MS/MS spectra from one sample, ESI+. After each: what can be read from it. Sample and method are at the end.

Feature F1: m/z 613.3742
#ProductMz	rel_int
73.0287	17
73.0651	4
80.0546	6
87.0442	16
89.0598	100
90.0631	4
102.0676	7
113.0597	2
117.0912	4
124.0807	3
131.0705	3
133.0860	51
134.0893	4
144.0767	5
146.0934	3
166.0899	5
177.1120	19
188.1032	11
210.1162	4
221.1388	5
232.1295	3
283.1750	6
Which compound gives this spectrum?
Low-mass fragments fit 89.0598 C4H9O2+, 87.0442 C4H7O2+, 73.0287 C3H5O2+. Commonly read as 89.0598 (polyethylene glycol unit), though other structures fit. Observed at 146 s.

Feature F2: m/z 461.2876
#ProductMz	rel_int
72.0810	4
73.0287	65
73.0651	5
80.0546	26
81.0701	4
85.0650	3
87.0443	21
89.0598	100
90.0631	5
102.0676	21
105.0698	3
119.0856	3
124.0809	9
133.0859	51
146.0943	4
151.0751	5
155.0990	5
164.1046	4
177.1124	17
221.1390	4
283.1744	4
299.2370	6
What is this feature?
Low-mass fragments fit 89.0598 C4H9O2+, 87.0443 C4H7O2+, 73.0287 C3H5O2+. Commonly read as 89.0598 (polyethylene glycol unit), though other structures fit. Formula candidates: C25H42NaO6+ (77% of fragment height); C22H46KO7+ (76% of fragment height). Observed at 146 s.

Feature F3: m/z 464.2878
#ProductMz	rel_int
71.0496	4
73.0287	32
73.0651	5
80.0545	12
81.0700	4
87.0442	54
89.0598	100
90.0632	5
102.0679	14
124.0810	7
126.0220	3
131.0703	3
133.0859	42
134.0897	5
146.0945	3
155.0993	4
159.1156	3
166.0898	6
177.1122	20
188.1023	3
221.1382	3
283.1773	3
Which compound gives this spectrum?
Low-mass fragments fit 89.0598 C4H9O2+, 87.0442 C4H7O2+, 73.0651 C4H9O+, 73.0287 C3H5O2+. Commonly read as 89.0598 (polyethylene glycol unit), though other structures fit. Observed at 146 s.

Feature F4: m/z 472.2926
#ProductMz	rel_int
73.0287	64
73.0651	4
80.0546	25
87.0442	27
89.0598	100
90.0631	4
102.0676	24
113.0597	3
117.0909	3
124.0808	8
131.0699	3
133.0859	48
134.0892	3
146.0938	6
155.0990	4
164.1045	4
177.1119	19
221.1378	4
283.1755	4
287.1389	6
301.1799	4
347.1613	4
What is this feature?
Low-mass fragments fit 89.0598 C4H9O2+, 87.0442 C4H7O2+, 73.0287 C3H5O2+. Commonly read as 89.0598 (polyethylene glycol unit), though other structures fit. Observed at 147 s.

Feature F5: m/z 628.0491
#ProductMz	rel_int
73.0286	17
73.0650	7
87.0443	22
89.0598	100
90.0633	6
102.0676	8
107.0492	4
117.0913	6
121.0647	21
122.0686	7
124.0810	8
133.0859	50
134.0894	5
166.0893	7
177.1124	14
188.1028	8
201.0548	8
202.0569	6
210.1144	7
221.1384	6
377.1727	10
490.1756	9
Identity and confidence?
Low-mass fragments fit 121.0647 C8H9O+, 117.0913 C6H13O2+, 89.0598 C4H9O2+, 87.0443 C4H7O2+, 73.0650 C4H9O+, 73.0286 C3H5O2+. Commonly read as 89.0598 (polyethylene glycol unit), though other structures fit. Observed at 148 s.

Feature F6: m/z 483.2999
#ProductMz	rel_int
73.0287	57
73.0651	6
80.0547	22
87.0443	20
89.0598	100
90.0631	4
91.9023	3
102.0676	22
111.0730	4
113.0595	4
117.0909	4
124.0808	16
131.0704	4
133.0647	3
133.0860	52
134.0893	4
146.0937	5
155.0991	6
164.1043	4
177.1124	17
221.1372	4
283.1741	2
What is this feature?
Low-mass fragments fit 89.0598 C4H9O2+, 87.0443 C4H7O2+, 73.0651 C4H9O+, 73.0287 C3H5O2+. Commonly read as 89.0598 (polyethylene glycol unit), though other structures fit. Observed at 148 s.

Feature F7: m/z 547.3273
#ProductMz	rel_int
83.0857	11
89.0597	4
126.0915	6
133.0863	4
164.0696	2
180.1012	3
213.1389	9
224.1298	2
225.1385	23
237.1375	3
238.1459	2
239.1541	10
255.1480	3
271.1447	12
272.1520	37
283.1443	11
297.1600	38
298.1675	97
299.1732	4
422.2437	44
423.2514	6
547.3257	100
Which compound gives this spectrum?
Ion formula probably C32H43N4O4+. This scan alone may not settle the call. Observed at 149 s.
Peak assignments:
- 547.3257 = precursor
- 422.2437 = C25H32N3O3+
- 298.1675 = C18H22N2O2+•
- 297.1600 = C18H21N2O2+
- 283.1443 = C17H19N2O2+
- 272.1520 = C16H20N2O2+•
- 271.1447 = C16H19N2O2+
- 239.1541 = C16H19N2+
- 225.1385 = C15H17N2+
- 213.1389 = C14H17N2+
- 126.0915 = C7H12NO+
- 83.0857 = C6H11+

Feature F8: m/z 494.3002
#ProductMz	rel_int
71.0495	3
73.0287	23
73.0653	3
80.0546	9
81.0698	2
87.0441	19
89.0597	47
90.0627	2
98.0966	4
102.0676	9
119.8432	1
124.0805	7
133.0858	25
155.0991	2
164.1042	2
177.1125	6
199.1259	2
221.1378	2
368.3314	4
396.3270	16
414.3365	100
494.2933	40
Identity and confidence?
Low-mass fragments fit 89.0597 C4H9O2+, 87.0441 C4H7O2+, 73.0287 C3H5O2+. Commonly read as 89.0597 (polyethylene glycol unit), though other structures fit. Observed at 150 s.

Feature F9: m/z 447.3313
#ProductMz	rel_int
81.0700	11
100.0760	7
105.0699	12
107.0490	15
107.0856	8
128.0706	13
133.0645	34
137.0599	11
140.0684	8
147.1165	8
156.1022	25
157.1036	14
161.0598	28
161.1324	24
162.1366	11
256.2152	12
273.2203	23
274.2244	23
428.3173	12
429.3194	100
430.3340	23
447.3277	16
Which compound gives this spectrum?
Ion formula probably C27H44NO4+. The selected precursor is its M+1 isotope peak. Observed at 150 s.

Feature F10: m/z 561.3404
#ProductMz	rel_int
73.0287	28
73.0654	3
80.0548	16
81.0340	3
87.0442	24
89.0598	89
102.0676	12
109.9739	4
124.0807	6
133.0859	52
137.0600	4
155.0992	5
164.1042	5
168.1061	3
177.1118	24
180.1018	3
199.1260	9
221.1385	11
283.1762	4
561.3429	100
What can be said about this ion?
Low-mass fragments fit 137.0600 C8H9O2+, 89.0598 C4H9O2+, 87.0442 C4H7O2+, 73.0287 C3H5O2+. Commonly read as 89.0598 (polyethylene glycol unit), though other structures fit. Observed at 153 s.

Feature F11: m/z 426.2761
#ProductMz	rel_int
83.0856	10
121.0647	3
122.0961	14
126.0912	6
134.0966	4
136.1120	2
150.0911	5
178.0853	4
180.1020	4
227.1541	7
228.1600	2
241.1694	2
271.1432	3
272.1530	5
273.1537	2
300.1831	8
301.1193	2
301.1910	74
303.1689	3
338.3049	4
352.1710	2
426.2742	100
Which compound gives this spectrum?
Ion formula probably C25H36N3O3+. Observed at 153 s.
Peak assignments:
- 426.2742 = precursor
- 301.1910 = C18H25N2O2+
- 300.1831 = C18H24N2O2+•
- 227.1541 = C15H19N2+
- 180.1020 = C10H14NO2+
- 150.0911 = C9H12NO+
- 134.0966 = C9H12N+
- 126.0912 = C7H12NO+
- 122.0961 = C8H12N+
- 121.0647 = C8H9O+
- 83.0856 = C6H11+

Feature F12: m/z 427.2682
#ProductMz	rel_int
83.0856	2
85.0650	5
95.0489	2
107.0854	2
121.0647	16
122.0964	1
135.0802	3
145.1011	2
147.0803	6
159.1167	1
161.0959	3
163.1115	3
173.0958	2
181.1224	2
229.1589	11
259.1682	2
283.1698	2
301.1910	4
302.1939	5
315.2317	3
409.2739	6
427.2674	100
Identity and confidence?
Low-mass fragments fit 173.0958 C12H13O+, 163.1115 C11H15O+, 159.1167 C12H15+, 145.1011 C11H13+, 135.0802 C9H11O+, 122.0964 C8H12N+, 121.0647 C8H9O+, 107.0854 C8H11+, 95.0489 C6H7O+, 85.0650 C5H9O+, 83.0856 C6H11+. Formula candidates: C23H39O7+ (72% of fragment height). Observed at 154 s.

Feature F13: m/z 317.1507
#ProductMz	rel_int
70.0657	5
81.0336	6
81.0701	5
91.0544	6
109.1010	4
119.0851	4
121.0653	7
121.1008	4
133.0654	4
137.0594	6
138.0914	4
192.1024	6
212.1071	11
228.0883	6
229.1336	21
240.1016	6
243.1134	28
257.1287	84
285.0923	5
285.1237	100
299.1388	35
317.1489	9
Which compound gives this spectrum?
C17H21N2O4+; most likely C17H20N2O4 as [M+H]+. No structure assigned. Observed at 155 s.
Peak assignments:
- 317.1489 = precursor
- 299.1388 = C17H19N2O3+ (loss of H2O)
- 285.1237 = C16H17N2O3+ (loss of CH4O)
- 257.1287 = C15H17N2O2+ (loss of C2H4O2)
- 243.1134 = C14H15N2O2+ (loss of C3H6O2)
- 240.1016 = C15H14NO2+ (loss of C2H7NO2)
- 229.1336 = C14H17N2O+ (loss of C3H4O3)
- 212.1071 = C14H14NO+
- 192.1024 = C11H14NO2+
- 138.0914 = C8H12NO+
- 137.0594 = C8H9O2+
- 133.0654 = C9H9O+
- 121.0653 = C8H9O+
- 119.0851 = C9H11+
- 109.1010 = C8H13+
- 91.0544 = C7H7+
- 81.0701 = C6H9+
- 81.0336 = C5H5O+
- 70.0657 = C4H8N+

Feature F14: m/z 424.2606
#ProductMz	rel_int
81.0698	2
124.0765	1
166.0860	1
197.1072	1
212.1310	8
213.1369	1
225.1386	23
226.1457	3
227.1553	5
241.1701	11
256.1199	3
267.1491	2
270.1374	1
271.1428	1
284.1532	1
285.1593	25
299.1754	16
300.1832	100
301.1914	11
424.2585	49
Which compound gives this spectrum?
Ion formula probably C25H34N3O3+. May be an in-source fragment. Observed at 157 s.
Peak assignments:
- 424.2585 = precursor
- 301.1914 = C18H25N2O2+
- 300.1832 = C18H24N2O2+•
- 299.1754 = C18H23N2O2+
- 285.1593 = C17H21N2O2+
- 241.1701 = C16H21N2+
- 227.1553 = C15H19N2+
- 225.1386 = C15H17N2+

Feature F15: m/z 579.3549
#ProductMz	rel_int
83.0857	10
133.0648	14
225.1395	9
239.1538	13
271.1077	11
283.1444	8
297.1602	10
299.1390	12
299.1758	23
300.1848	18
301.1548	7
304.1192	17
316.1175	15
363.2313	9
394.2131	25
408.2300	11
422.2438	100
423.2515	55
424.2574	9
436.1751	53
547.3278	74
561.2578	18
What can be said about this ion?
C33H47N4O5+; most likely C33H46N4O5 as [M+H]+. No structure assigned. Class: Tetrapyrroles and derivatives. This scan alone may not settle the call. Observed at 157 s.
Peak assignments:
- 547.3278 = C32H43N4O4+ (loss of CH4O)
- 423.2515 = C25H33N3O3+•
- 422.2438 = C25H32N3O3+
- 408.2300 = C26H32O4+•
- 394.2131 = C23H28N3O3+
- 363.2313 = C25H31O2+
- 316.1175 = C17H18NO5+
- 301.1548 = C17H21N2O3+
- 299.1758 = C18H23N2O2+
- 299.1390 = C17H19N2O3+
- 297.1602 = C18H21N2O2+
- 283.1444 = C17H19N2O2+
- 271.1077 = C15H15N2O3+
- 239.1538 = C16H19N2+
- 225.1395 = C15H17N2+
- 133.0648 = C9H9O+
- 83.0857 = C6H11+

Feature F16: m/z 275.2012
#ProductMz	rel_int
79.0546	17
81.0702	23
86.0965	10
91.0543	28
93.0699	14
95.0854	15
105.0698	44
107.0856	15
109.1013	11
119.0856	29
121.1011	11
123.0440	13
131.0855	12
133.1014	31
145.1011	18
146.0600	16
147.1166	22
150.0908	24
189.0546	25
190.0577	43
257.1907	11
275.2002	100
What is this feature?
Mass differences fit H2O to 257.1907. Low-mass fragments fit 147.1166 C11H15+, 145.1011 C11H13+, 131.0855 C10H11+, 123.0440 C7H7O2+, 119.0856 C9H11+, 109.1013 C8H13+, 107.0856 C8H11+, 105.0698 C8H9+, 95.0854 C7H11+, 93.0699 C7H9+, 91.0543 C7H7+, 86.0965 C5H12N+, 81.0702 C6H9+, 79.0546 C6H7+. Commonly read as 91.0543 (benzyl or tropylium), 86.0965 (leucine or isoleucine immonium), though other structures fit. Observed at 158 s.

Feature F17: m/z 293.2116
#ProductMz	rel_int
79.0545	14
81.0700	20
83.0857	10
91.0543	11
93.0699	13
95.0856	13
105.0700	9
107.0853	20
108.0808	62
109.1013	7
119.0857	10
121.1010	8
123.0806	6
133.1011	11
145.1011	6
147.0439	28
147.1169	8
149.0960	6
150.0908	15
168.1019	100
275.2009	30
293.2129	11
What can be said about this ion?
Ion formula C18H29O3+; adduct and structure open. Observed at 158 s.

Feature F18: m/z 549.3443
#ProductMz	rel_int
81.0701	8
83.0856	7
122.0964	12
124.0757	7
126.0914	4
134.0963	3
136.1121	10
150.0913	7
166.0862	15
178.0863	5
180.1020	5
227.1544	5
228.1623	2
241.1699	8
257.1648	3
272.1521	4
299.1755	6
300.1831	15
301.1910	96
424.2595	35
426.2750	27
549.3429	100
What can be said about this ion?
C32H45N4O4+; most likely C32H44N4O4 as [M+H]+. No structure assigned. Class: Tetrapyrroles and derivatives. Observed at 159 s.
Peak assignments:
- 549.3429 = precursor
- 426.2750 = C25H36N3O3+
- 424.2595 = C25H34N3O3+
- 301.1910 = C18H25N2O2+
- 300.1831 = C18H24N2O2+•
- 299.1755 = C18H23N2O2+
- 241.1699 = C16H21N2+
- 227.1544 = C15H19N2+
- 180.1020 = C10H14NO2+
- 178.0863 = C10H12NO2+
- 166.0862 = C9H12NO2+
- 150.0913 = C9H12NO+
- 136.1121 = C9H14N+
- 126.0914 = C7H12NO+
- 124.0757 = C7H10NO+
- 122.0964 = C8H12N+
- 83.0856 = C6H11+
- 81.0701 = C6H9+

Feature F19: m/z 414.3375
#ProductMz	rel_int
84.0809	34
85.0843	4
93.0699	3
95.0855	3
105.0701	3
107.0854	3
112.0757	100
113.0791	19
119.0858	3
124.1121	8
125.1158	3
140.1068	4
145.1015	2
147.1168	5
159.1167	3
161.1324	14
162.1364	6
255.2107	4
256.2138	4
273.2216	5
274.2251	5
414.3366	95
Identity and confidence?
C27H44NO2+; most likely C27H43NO2 as [M+H]+. No structure assigned. Observed at 160 s.
Peak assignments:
- 414.3366 = precursor
- 273.2216 = C19H29O+
- 255.2107 = C19H27+
- 161.1324 = C12H17+
- 147.1168 = C11H15+
- 124.1121 = C8H14N+
- 112.0757 = C6H10NO+
- 84.0809 = C5H10N+
Structure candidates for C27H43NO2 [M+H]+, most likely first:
- CC1C=CC2(NC1)OC1CC3C4CCC5CC(O)CCC5(C)C4CCC3(C)C1C2C (in silico) (0.11)
- CC1CNC2=C(C1)OC1CC3C4CCC5CC(O)CCC5(C)C4CCC3(C)C1C2C (0.06)
- CC1CN=C(C(C)C2CCC3C4CCC5CC(O)CCC5(C)C4CCC23C)C(=O)C1 (0.05)
- none of these (0.78)

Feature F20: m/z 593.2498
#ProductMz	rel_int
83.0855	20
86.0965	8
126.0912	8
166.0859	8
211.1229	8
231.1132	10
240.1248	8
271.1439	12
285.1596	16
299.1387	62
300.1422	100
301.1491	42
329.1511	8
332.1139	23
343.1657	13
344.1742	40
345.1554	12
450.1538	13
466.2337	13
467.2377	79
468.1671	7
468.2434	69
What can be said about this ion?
Low-mass fragments fit 126.0912 C7H12NO+, 86.0965 C5H12N+, 83.0855 C6H11+. Observed at 162 s.

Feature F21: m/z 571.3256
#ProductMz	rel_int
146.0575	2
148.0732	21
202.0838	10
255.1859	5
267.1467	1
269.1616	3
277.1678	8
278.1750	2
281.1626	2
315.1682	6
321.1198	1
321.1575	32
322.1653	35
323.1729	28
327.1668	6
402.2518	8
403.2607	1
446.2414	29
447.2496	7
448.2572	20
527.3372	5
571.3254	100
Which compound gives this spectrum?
Ion formula probably C32H44N4NaO4+. Observed at 162 s.
Peak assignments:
- 571.3254 = precursor
- 527.3372 = C31H44N4NaO2+ (loss of CO2)
- 448.2572 = C25H35N3NaO3+
- 446.2414 = C25H33N3NaO3+
- 402.2518 = C24H33N3NaO+
- 323.1729 = C18H24N2NaO2+
- 322.1653 = C18H23N2NaO2+•
- 321.1575 = C18H22N2NaO2+
- 315.1682 = C16H24N2NaO3+
- 281.1626 = C16H22N2NaO+
- 278.1750 = C16H24NO3+
- 277.1678 = C17H22N2Na+
- 267.1467 = C15H20N2NaO+
- 255.1859 = C17H23N2+
- 202.0838 = C10H13NNaO2+
- 148.0732 = C7H11NNaO+
- 146.0575 = C7H9NNaO+

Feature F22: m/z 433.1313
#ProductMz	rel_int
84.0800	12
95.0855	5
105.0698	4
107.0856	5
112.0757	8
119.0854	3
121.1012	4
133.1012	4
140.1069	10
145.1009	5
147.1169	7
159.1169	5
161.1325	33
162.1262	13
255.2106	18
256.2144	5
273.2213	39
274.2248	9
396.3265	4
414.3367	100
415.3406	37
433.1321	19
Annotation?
Low-mass fragments fit 161.1325 C12H17+, 159.1169 C12H15+, 147.1169 C11H15+, 140.1069 C8H14NO+, 112.0757 C6H10NO+. Observed at 162 s.

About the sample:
The study covers: Homo sapiens, Solanum lycopersicum
Mass spectrometer: Q Exactive
Group: mixture percent fecal 1_fecal 2_tomato_serum: 40_20_20_20
Method: C18-RTshift chromatography, positive mode, Q Exactive
Extract: 70/30 methanol/water, SPE
Material: mixture of extracts
Data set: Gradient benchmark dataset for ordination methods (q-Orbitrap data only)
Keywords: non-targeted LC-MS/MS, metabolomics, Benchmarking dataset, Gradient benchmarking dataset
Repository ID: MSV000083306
